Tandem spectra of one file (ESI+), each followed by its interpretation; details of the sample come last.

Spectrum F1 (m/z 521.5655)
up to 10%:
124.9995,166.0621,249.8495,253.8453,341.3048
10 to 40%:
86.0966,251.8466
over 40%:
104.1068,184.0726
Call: Low-mass fragments fit 104.1068 C5H14NO+, 86.0966 C5H12N+. Retention 718 s.

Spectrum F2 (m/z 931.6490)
up to 10%:
155.0094,295.3182,313.3290,392.2908,448.3190,468.3340,483.3098,931.6540 [C46H97N2O12P2+ (precursor)]
10 to 40%:
294.3157 [C20H40N+],312.3256 [C20H42NO+],467.3325
over 40%:
466.3295
Call: Best ion formula, uncertain: C46H97N2O12P2+. (p = 0.80). Retention 744 s.

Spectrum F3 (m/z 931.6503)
up to 10%:
155.0096,295.3189,392.2904,448.3192,468.3341,483.3099,931.6509 [C46H97N2O12P2+ (precursor)]
10 to 40%:
294.3149 [C20H40N+],312.3264 [C20H42NO+],467.3324
over 40%:
466.3289
Call: Best ion formula, uncertain: C46H97N2O12P2+. (p = 0.80). Retention 745 s.

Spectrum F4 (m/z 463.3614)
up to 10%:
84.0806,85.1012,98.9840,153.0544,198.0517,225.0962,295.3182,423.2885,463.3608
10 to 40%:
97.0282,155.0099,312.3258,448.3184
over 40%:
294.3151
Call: Ion formula C25H51O7+; adduct and structure open. A better scan would help confirm this. Retention 750 s.

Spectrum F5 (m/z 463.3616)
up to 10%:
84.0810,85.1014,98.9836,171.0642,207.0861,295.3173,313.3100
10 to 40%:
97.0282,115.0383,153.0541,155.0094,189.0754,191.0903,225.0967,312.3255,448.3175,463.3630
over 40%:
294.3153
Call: Ion formula C25H51O7+; adduct and structure open. A better scan would help confirm this. Retention 752 s.

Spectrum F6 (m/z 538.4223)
up to 10%:
105.1099,166.0616 [C5H13NO3P+],251.8470
10 to 40%:
86.0964 [C5H12N+],124.9993 [C2H6O4P+]
over 40%:
104.1066 [C5H14NO+],184.0727 [C5H15NO4P+],538.4225 [C28H61NO6P+ (precursor)]
Call: C28H61NO6P+; most likely C28H60NO6P as [M+H]+. No structure assigned. Class: Glycerophospholipids. (p = 0.87). Retention 832 s.

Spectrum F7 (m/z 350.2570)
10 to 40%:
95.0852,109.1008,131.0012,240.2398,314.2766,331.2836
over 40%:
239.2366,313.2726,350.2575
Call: Low-mass fragments fit 109.1008 C8H13+, 95.0852 C7H11+. Retention 841 s.

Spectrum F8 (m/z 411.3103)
up to 10%:
81.0701 [C6H9+],83.0857 [C6H11+],109.1020,111.0438 [C6H7O2+],138.0625,383.3310,409.3468
10 to 40%:
362.2771
over 40%:
137.0591 [C8H9O2+],361.2734 [C23H37O3+ loss of CH6O2]
Call: Best ion formula, uncertain: C24H43O5+. (p = 0.73). Retention 856 s.

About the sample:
Species: Agelas (sponge)
Preparation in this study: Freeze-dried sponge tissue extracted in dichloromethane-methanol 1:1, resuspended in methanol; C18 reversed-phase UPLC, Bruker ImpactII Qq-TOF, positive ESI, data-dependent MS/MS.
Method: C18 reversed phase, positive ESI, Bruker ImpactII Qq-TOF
Setting: Solomon Islands
Material: frozen sponge tissue
Extract: dichloromethane-methanol (1:1)
Project: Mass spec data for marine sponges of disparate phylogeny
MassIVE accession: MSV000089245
